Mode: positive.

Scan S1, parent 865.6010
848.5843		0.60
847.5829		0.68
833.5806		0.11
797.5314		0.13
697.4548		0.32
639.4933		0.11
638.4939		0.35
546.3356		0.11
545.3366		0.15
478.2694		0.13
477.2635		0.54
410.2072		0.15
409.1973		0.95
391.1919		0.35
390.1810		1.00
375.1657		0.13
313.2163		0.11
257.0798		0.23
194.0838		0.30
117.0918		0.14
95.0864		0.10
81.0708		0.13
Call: Fragments with one fitting formula: 117.0918 C6H13O2+, 95.0864 C7H11+, 81.0708 C6H9+. Formula: undetermined. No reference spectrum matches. It comes off at 413 s.

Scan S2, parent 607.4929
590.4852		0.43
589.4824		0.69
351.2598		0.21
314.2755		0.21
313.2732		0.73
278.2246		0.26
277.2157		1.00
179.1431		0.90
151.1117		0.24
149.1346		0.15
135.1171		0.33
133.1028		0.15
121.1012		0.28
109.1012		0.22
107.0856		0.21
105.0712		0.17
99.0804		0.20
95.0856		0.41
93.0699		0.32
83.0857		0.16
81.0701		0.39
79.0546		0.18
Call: Best ion formula, uncertain: C37H67O6+. It comes off at 406 s.
Fragment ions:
m/z 79.0546 C6H7+
m/z 81.0701 C6H9+
m/z 83.0857 C6H11+
m/z 93.0699 C7H9+
m/z 95.0856 C7H11+
m/z 99.0804 C6H11O+
m/z 107.0856 C8H11+
m/z 109.1012 C8H13+
m/z 135.1171 C10H15+
m/z 151.1117 C10H15O+
m/z 179.1431 C12H19O+
m/z 277.2157 C18H29O2+
m/z 278.2246 C18H30O2+•
m/z 313.2732 C19H37O3+
m/z 589.4824 C37H65O5+ (H2O lost)

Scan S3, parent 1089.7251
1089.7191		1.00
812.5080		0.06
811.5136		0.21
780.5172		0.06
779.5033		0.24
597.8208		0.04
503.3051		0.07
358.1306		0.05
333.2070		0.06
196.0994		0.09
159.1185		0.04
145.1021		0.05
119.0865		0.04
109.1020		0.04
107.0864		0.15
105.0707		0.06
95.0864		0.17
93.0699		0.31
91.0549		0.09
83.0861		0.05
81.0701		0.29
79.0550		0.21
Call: Fragments with one fitting formula: 145.1021 C11H13+, 119.0865 C9H11+, 109.1020 C8H13+, 107.0864 C8H11+, 105.0707 C8H9+, 95.0864 C7H11+, 93.0699 C7H9+, 91.0549 C7H7+, 83.0861 C6H11+, 81.0701 C6H9+, 79.0550 C6H7+. Formula: undetermined. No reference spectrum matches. It comes off at 411 s.

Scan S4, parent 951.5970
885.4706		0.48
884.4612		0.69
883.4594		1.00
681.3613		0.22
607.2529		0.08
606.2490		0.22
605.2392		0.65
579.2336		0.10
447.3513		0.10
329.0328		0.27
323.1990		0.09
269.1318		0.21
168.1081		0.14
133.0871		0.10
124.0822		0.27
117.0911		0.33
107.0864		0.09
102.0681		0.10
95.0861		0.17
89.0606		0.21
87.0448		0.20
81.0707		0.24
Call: Fragments with one fitting formula: 107.0864 C8H11+, 95.0861 C7H11+, 89.0606 C4H9O2+, 87.0448 C4H7O2+, 81.0707 C6H9+. Formula: undetermined. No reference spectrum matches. It comes off at 414 s.

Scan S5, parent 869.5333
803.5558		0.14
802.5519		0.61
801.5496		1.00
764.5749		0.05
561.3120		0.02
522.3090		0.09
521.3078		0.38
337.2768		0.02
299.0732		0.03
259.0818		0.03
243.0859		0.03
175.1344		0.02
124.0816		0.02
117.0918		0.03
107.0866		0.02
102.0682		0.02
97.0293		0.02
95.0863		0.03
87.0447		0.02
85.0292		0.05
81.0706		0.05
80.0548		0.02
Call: Fragments with one fitting formula: 85.0292 C4H5O2+, 81.0706 C6H9+. Formula: undetermined. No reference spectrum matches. It comes off at 405 s.

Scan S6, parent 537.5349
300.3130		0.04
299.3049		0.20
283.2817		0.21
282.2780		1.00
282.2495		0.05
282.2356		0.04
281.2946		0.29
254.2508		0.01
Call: Tentatively N-[2-(hexadecanoylamino)ethyl]hexadecanamide, CCCCCCCCCCCCCCCC(=O)NCCNC(=O)CCCCCCCCCCCCCCC or a related isomer (C34H68N2O2, [M+H]+). It comes off at 415 s.
Fragment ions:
m/z 281.2946 C18H37N2+
m/z 282.2780 C18H36NO+
m/z 299.3049 C18H39N2O+
Structure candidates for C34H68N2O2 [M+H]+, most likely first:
68% N-[2-(hexadecanoylamino)ethyl]hexadecanamide, CCCCCCCCCCCCCCCC(=O)NCCNC(=O)CCCCCCCCCCCCCCC
32% not listed

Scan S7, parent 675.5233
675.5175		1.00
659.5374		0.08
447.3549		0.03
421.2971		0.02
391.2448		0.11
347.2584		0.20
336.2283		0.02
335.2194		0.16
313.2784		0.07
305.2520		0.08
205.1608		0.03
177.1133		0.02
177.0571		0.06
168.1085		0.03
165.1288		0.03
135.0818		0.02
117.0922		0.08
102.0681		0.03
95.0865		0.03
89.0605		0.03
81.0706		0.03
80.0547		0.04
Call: Fragments with one fitting formula: 95.0865 C7H11+, 89.0605 C4H9O2+, 81.0706 C6H9+. Formula: undetermined. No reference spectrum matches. It comes off at 403 s.

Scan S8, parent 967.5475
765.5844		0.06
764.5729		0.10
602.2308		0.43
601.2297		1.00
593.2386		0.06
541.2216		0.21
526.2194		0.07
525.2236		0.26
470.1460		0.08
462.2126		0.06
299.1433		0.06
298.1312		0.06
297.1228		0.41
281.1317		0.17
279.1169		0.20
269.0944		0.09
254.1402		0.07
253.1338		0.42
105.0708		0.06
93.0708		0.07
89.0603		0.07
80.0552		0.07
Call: Fragments with one fitting formula: 105.0708 C8H9+, 93.0708 C7H9+, 89.0603 C4H9O2+. Formula: undetermined. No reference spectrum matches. It comes off at 409 s.

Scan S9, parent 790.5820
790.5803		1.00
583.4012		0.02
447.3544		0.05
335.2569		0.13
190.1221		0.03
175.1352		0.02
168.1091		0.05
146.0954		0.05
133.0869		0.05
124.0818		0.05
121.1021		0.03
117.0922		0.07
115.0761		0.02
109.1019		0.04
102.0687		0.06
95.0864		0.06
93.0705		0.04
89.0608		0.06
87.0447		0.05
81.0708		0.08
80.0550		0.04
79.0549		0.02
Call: Tentatively the lipid HexCer 38:3;O3 (C44H81NO9, [M+Na]+). Another ion of the same compound would help confirm this. It comes off at 414 s.
Fragment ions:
m/z 79.0549 C6H7+
m/z 81.0708 C6H9+
m/z 87.0447 C4H7O2+
m/z 93.0705 C7H9+
m/z 95.0864 C7H11+
m/z 109.1019 C8H13+
m/z 115.0761 C6H11O2+
m/z 146.0954 C10H12N+
m/z 175.1352 C12H17N+•
m/z 190.1221 C12H16NO+
m/z 790.5803 precursor

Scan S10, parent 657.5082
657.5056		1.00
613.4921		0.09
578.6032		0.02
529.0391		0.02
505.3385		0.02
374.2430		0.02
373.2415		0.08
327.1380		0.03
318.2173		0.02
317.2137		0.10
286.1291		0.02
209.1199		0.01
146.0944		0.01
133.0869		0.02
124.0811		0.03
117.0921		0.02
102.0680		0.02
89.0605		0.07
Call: Best ion formula, uncertain: C39H70NaO6+. This scan alone may not settle the call. It comes off at 414 s.

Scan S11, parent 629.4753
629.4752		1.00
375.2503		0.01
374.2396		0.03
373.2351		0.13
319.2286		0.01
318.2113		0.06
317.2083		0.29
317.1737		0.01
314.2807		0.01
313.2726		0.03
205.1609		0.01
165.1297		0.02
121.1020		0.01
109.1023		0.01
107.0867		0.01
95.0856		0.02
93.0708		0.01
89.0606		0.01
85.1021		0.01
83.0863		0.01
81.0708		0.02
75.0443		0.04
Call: Best ion formula, uncertain: C37H66NaO6+. It comes off at 406 s.
Fragment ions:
m/z 75.0443 C3H7O2+
m/z 81.0708 C6H9+
m/z 95.0856 C7H11+
m/z 313.2726 C19H37O3+
m/z 317.2083 C18H30NaO3+
m/z 319.2286 C20H31O3+
m/z 373.2351 C21H34NaO4+
m/z 629.4752 precursor

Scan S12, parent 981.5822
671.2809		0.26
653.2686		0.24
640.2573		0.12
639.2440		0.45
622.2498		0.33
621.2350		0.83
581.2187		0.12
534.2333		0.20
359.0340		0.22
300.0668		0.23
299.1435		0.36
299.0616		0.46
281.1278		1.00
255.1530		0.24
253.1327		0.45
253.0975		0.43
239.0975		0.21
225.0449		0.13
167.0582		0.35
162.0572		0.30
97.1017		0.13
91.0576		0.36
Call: Fragments with one fitting formula: 97.1017 C7H13+. Formula: undetermined. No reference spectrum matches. It comes off at 407 s.

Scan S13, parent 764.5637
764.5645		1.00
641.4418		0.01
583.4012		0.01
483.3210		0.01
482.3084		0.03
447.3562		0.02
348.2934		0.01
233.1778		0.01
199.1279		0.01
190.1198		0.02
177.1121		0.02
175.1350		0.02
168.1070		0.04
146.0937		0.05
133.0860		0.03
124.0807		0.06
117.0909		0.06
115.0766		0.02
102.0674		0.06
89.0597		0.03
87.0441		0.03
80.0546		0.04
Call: Tentatively the lipid HexCer 36:2;O3 (C42H79NO9, [M+Na]+). This scan alone may not settle the call. It comes off at 411 s.
Fragment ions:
m/z 87.0441 C4H7O2+
m/z 117.0909 C6H13O2+
m/z 146.0937 C8H13NNa+
m/z 175.1350 C12H17N+•
m/z 190.1198 C10H17NNaO+
m/z 233.1778 C15H23NO+•
m/z 483.3210 C26H45NO7+•
m/z 764.5645 precursor

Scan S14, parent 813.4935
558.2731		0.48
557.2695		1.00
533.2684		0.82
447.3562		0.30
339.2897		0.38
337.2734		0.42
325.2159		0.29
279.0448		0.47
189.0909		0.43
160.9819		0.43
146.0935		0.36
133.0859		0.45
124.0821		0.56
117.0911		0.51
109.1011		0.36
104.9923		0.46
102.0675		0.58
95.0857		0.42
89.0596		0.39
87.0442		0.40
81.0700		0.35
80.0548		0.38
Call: Fragments with one fitting formula: 109.1011 C8H13+, 95.0857 C7H11+, 89.0596 C4H9O2+, 87.0442 C4H7O2+, 81.0700 C6H9+. Formula: undetermined. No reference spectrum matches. It comes off at 419 s.

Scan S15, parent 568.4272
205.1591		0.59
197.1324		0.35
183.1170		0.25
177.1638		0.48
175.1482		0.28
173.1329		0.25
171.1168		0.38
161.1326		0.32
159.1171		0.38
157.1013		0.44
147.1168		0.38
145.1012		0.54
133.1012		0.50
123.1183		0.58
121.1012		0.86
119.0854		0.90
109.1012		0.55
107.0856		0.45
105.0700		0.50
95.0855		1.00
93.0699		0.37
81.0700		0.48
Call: Fragments with one fitting formula: 173.1329 C13H17+, 171.1168 C13H15+, 161.1326 C12H17+, 159.1171 C12H15+, 157.1013 C12H13+, 147.1168 C11H15+, 145.1012 C11H13+, 119.0854 C9H11+, 109.1012 C8H13+, 107.0856 C8H11+, 105.0700 C8H9+, 95.0855 C7H11+, 93.0699 C7H9+, 81.0700 C6H9+. Formula: undetermined. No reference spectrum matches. It comes off at 411 s.

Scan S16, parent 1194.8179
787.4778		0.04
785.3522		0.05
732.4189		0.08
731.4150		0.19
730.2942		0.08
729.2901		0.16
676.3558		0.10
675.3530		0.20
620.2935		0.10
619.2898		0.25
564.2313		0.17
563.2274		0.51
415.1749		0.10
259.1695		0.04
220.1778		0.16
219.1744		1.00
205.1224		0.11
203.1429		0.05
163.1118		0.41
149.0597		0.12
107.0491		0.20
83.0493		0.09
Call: Likely Antioxidant 1010, CC(C)(C)c1cc(CCC(=O)OCC(COC(=O)CCc2cc(C(C)(C)C)c(O)c(C(C)(C)C)c2)(COC(=O)CCc2cc(C(C)(C)C)c(O)c(C(C)(C)C)c2)COC(=O)CCc2cc(C(C)(C)C)c(O)c(C(C)(C)C)c2)cc(C(C)(C)C)c1O (C73H108O12, [M+NH4]+). It comes off at 410 s.
Fragment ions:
m/z 83.0493 C5H7O+
m/z 107.0491 C7H7O+ hydroxybenzyl
m/z 149.0597 C9H9O2+
m/z 163.1118 C11H15O+
m/z 203.1429 C14H19O+
m/z 205.1224 C13H17O2+
m/z 219.1744 C15H23O+
m/z 259.1695 C17H23O2+
m/z 415.1749 C23H27O7+
m/z 675.3530 C40H51O9+
m/z 729.2901 C41H45O12+
m/z 731.4150 C44H59O9+
m/z 785.3522 C45H53O12+
Structure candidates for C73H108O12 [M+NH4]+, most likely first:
84% Antioxidant 1010, CC(C)(C)c1cc(CCC(=O)OCC(COC(=O)CCc2cc(C(C)(C)C)c(O)c(C(C)(C)C)c2)(COC(=O)CCc2cc(C(C)(C)C)c(O)c(C(C)(C)C)c2)COC(=O)CCc2cc(C(C)(C)C)c(O)c(C(C)(C)C)c2)cc(C(C)(C)C)c1O
16% not listed

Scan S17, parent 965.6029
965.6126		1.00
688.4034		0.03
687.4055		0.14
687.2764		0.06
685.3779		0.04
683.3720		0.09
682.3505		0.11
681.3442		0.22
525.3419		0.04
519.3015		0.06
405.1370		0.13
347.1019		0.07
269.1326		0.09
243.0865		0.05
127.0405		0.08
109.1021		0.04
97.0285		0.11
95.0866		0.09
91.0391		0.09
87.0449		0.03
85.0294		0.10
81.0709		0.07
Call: Best ion formula, uncertain: C51H91NaO13P+. This scan alone may not settle the call. It comes off at 412 s.
Fragment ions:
m/z 85.0294 C4H5O2+
m/z 87.0449 C4H7O2+
m/z 91.0391 C3H7O3+
m/z 97.0285 C5H5O2+
m/z 109.1021 C8H13+
m/z 243.0865 C11H15O6+
m/z 269.1326 C21H17+
m/z 347.1019 C16H21NaO5P+
m/z 965.6126 precursor

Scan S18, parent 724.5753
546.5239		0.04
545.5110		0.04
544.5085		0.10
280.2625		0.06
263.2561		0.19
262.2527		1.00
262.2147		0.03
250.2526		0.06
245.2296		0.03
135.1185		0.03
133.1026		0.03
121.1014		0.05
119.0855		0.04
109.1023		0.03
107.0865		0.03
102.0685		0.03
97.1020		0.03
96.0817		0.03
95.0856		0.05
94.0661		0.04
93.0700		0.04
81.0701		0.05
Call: Likely the lipid HexCer 36:3;O2 (C42H77NO8, [M+H]+). It comes off at 407 s.
Fragment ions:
m/z 81.0701 C6H9+
m/z 93.0700 C7H9+
m/z 94.0661 C6H8N+
m/z 95.0856 C7H11+
m/z 250.2526 C17H32N+
m/z 262.2527 C18H32N+
m/z 280.2625 C18H34NO+
m/z 544.5085 C36H66NO2+ (C6H12O6 lost)

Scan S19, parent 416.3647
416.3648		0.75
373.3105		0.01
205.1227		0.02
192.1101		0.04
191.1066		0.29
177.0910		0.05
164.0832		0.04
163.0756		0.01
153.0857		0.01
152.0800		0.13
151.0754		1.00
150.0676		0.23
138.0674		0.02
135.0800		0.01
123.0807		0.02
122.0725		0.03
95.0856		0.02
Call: Tentative formulas, best first: C24H51NO2P+, score 0.10. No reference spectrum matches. It comes off at 410 s.

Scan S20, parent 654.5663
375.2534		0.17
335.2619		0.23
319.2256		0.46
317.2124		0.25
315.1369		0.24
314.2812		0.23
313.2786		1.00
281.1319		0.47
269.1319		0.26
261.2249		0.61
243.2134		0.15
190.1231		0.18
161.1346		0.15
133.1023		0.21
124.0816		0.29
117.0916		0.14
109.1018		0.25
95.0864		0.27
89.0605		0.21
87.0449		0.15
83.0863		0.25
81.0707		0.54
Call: Best ion formula, uncertain: C39H76NO6+. It comes off at 403 s.

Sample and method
Organism or sample type: Zea mays with Bacillus subtilis
Instrument: Q-Exactive
Preparation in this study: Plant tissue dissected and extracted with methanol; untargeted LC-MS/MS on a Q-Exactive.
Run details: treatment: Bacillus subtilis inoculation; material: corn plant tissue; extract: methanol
Title: Corn-Bacillus Interaction V
MassIVE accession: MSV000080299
